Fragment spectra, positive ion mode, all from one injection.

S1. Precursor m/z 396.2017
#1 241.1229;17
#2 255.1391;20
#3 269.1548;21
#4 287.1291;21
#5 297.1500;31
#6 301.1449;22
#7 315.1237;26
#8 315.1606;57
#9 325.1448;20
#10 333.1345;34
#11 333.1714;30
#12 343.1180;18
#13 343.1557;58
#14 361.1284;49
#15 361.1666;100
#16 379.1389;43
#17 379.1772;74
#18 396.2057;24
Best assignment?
C20H30NO7+; most likely C20H26O7 as [M+NH4]+. No structure assigned. Retention 350 s.

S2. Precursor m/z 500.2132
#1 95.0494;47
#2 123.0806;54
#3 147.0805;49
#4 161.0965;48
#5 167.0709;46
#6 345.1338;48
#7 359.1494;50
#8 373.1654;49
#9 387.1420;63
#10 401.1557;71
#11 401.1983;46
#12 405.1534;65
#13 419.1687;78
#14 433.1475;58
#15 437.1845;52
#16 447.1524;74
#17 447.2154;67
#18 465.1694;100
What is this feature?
The ion is C23H34NO11+. (p = 0.99). Retention 351 s.
Annotated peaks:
- 95.0494: C6H7O+
- 123.0806: C8H11O+
- 147.0805: C10H11O+
- 161.0965: C11H13O+
- 167.0709: C9H11O3+
- 359.1494: C20H23O6+
- 373.1654: C21H25O6+

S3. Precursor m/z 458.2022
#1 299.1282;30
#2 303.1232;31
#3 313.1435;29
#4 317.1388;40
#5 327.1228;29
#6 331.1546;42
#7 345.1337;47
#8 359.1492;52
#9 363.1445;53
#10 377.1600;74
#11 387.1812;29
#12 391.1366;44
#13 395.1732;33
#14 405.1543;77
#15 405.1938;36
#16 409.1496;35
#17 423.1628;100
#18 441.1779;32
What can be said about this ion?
C21H32NO10+; most likely C21H28O10 as [M+NH4]+. No structure assigned. (p = 0.96). Retention 353 s.
Annotated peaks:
- 299.1282: C18H19O4+
- 313.1435: C19H21O4+
- 317.1388: C18H21O5+
- 327.1228: C19H19O5+
- 331.1546: C19H23O5+
- 345.1337: C19H21O6+
- 359.1492: C20H23O6+ (CH9NO4 lost)
- 363.1445: C19H23O7+ (C2H9NO3 lost)
- 377.1600: C20H25O7+ (CH7NO3 lost)
- 405.1543: C21H25O8+ (2 H2O + NH3 lost)
- 409.1496: C20H25O9+ (CH7NO lost)

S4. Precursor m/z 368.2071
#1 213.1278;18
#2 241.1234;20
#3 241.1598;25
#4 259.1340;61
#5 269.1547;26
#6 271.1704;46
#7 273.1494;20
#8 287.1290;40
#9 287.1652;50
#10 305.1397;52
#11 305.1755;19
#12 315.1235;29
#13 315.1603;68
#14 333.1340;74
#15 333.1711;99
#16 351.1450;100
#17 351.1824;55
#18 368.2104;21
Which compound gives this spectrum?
C19H30NO6+; most likely C19H26O6 as [M+NH4]+. No structure assigned. (p = 0.95). Retention 357 s.
Annotated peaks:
- 241.1234: C16H17O2+
- 241.1598: C17H21O+
- 259.1340: C16H19O3+
- 269.1547: C18H21O2+ (CH9NO4 lost)
- 271.1704: C18H23O2+ (CH7NO4 lost)
- 273.1494: C17H21O3+ (C2H9NO3 lost)
- 287.1290: C17H19O4+ (C2H11NO2 lost)
- 287.1652: C18H23O3+ (CH7NO3 lost)
- 305.1755: C18H25O4+ (CH5NO2 lost)
- 315.1603: C19H23O4+ (2 H2O + NH3 lost)
- 368.2104: C19H30NO6+ (precursor)

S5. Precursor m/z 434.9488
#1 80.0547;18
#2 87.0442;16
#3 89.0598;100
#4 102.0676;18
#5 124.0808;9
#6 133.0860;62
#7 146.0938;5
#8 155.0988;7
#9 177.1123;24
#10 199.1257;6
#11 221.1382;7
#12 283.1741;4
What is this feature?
By mass alone: 133.0860 C6H13O3+, 89.0598 C4H9O2+, 87.0442 C4H7O2+. Commonly read as 133.0860 (polyethylene glycol unit), 89.0598 (polyethylene glycol unit), though other structures fit. Retention 359 s.

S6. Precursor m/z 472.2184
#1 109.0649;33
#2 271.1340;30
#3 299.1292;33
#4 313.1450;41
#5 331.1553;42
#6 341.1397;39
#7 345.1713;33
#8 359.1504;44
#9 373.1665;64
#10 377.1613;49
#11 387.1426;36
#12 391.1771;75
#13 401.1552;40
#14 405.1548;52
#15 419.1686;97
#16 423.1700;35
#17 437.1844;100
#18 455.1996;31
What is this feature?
The ion is C22H34NO10+. (p = 0.99). Retention 360 s.
Annotated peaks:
- 109.0649: C7H9O+
- 331.1553: C19H23O5+
- 341.1397: C20H21O5+
- 359.1504: C20H23O6+
- 405.1548: C21H25O8+ (CH9NO2 lost)

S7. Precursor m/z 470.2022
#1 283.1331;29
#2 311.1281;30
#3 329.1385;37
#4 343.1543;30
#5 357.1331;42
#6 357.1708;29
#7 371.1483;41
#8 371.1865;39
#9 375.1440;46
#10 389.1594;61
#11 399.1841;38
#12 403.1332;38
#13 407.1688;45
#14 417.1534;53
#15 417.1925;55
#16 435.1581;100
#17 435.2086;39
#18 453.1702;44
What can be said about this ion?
C22H32NO10+; most likely C22H28O10 as [M+NH4]+. No structure assigned. (p = 0.94). Retention 363 s.
Annotated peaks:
- 311.1281: C19H19O4+
- 329.1385: C19H21O5+
- 343.1543: C20H23O5+
- 357.1331: C20H21O6+
- 357.1708: C21H25O5+
- 371.1483: C21H23O6+ (CH9NO4 lost)
- 375.1440: C20H23O7+ (C2H9NO3 lost)
- 389.1594: C21H25O7+ (CH7NO3 lost)

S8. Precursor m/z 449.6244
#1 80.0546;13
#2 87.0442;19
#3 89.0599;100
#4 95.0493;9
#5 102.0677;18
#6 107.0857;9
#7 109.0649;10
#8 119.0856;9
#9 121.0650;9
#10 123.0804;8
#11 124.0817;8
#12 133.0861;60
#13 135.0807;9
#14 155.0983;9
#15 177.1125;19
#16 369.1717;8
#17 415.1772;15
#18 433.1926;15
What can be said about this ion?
By mass alone: 135.0807 C9H11O+, 133.0861 C6H13O3+, 123.0804 C8H11O+, 121.0650 C8H9O+, 119.0856 C9H11+, 109.0649 C7H9O+, 107.0857 C8H11+, 95.0493 C6H7O+, 89.0599 C4H9O2+, 87.0442 C4H7O2+. Commonly read as 133.0861 (polyethylene glycol unit), 89.0599 (polyethylene glycol unit), though other structures fit. Retention 364 s.

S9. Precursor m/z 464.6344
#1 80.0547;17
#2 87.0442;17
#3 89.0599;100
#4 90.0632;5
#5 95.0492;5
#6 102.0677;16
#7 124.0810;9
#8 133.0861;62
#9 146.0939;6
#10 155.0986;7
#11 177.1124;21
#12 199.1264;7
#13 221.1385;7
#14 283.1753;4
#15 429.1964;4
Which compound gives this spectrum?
By mass alone: 133.0861 C6H13O3+, 89.0599 C4H9O2+, 87.0442 C4H7O2+. Commonly read as 133.0861 (polyethylene glycol unit), 89.0599 (polyethylene glycol unit), though other structures fit. Retention 366 s.

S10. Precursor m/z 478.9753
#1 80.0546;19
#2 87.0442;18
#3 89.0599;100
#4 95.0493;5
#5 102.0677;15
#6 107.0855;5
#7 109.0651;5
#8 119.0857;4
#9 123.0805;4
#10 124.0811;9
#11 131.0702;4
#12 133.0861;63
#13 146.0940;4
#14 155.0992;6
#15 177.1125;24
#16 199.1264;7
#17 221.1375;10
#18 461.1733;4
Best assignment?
By mass alone: 133.0861 C6H13O3+, 95.0493 C6H7O+, 89.0599 C4H9O2+, 87.0442 C4H7O2+. Commonly read as 133.0861 (polyethylene glycol unit), 89.0599 (polyethylene glycol unit), though other structures fit. Retention 370 s.

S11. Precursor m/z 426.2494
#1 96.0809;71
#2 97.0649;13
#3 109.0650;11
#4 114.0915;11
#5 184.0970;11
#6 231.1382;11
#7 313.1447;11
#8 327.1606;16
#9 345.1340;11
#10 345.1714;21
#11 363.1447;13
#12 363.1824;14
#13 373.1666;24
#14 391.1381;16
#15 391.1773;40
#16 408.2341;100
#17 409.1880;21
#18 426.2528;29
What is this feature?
Ion formula probably C22H36NO7+. This scan alone may not settle the call. Retention 371 s.

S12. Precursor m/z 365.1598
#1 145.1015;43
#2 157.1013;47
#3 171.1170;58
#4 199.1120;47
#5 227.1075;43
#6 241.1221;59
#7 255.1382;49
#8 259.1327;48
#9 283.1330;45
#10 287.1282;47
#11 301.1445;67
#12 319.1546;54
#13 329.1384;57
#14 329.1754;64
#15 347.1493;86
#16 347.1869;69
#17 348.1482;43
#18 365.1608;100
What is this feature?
C19H25O7+; most likely C19H24O7 as [M+H]+. No structure assigned. (p = 0.87). Retention 372 s.
Annotated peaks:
- 145.1015: C11H13+
- 157.1013: C12H13+
- 171.1170: C13H15+
- 199.1120: C14H15O+
- 227.1075: C15H15O2+
- 241.1221: C16H17O2+
- 255.1382: C17H19O2+
- 259.1327: C16H19O3+
- 283.1330: C18H19O3+ (CH6O4 lost)
- 287.1282: C17H19O4+ (C2H6O3 lost)
- 301.1445: C18H21O4+ (CH2O2 + H2O lost)
- 319.1546: C18H23O5+ (CH2O2 lost)
- 329.1384: C19H21O5+ (2 H2O lost)
- 347.1493: C19H23O6+ (H2O lost)
- 365.1608: C19H25O7+ (precursor)

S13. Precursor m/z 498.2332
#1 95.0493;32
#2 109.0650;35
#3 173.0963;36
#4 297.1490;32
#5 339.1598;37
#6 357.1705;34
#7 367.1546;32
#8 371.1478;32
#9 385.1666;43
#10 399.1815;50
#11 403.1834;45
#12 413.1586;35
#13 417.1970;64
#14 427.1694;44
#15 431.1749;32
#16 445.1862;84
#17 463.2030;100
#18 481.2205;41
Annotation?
The ion is C24H36NO10+. (p = 1.00). Retention 372 s.
Annotated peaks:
- 95.0493: C6H7O+
- 109.0650: C7H9O+
- 173.0963: C12H13O+
- 339.1598: C21H23O4+
- 357.1705: C21H25O5+
- 367.1546: C22H23O5+
- 399.1815: C23H27O6+ (CH9NO4 lost)
- 403.1834: C18H29NO9+•
- 445.1862: C24H29O8+ (2 H2O + NH3 lost)

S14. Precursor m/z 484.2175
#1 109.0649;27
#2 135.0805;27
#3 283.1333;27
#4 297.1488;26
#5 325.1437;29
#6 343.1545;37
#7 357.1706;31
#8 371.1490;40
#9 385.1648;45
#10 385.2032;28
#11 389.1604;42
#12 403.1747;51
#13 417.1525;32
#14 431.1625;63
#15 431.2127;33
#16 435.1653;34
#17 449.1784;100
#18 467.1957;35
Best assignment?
The ion is C23H34NO10+. (p = 0.95). Retention 375 s.
Annotated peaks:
- 109.0649: C7H9O+
- 135.0805: C9H11O+
- 325.1437: C20H21O4+
- 343.1545: C20H23O5+
- 357.1706: C21H25O5+
- 371.1490: C21H23O6+
- 385.1648: C22H25O6+ (CH9NO4 lost)
- 389.1604: C21H25O7+ (C2H9NO3 lost)
- 403.1747: C22H27O7+ (CH7NO3 lost)
- 435.1653: C22H27O9+ (CH7NO lost)

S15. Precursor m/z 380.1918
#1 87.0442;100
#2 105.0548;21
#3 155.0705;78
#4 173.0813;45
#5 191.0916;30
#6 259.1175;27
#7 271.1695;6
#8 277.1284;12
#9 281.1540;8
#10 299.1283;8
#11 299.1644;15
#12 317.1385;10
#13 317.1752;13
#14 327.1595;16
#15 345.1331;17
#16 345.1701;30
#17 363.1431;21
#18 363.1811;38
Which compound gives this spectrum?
[M+NH4]+ of C16H26O9; a weak lead is CC(O)CC(=O)OC(C)CC(=O)OC(C)CC(=O)OC(C)CC(=O)O or something close to it. Likely class: Carboxylic acids and derivatives. This scan alone may not settle the call. (p = 0.51). Retention 379 s.
Annotated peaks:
- 87.0442: C4H7O2+
- 105.0548: C4H9O3+
- 155.0705: C8H11O3+
- 173.0813: C8H13O4+
- 191.0916: C8H15O5+
- 259.1175: C12H19O6+
- 277.1284: C12H21O7+
Possible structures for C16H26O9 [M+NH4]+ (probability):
- CC(O)CC(=O)OC(C)CC(=O)OC(C)CC(=O)OC(C)CC(=O)O (0.30)
- not listed (0.70)

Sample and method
Source given for the study: environmental samples
Instrument: Q Exactive
Study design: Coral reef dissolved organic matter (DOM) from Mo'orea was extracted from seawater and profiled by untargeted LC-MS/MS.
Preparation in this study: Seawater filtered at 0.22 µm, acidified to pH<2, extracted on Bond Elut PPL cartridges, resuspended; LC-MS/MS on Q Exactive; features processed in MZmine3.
Material: seawater DOM (PPL extract)
Method: Q Exactive LC-MS/MS, PPL extract
Setting: coral reef, Mo'orea
Title: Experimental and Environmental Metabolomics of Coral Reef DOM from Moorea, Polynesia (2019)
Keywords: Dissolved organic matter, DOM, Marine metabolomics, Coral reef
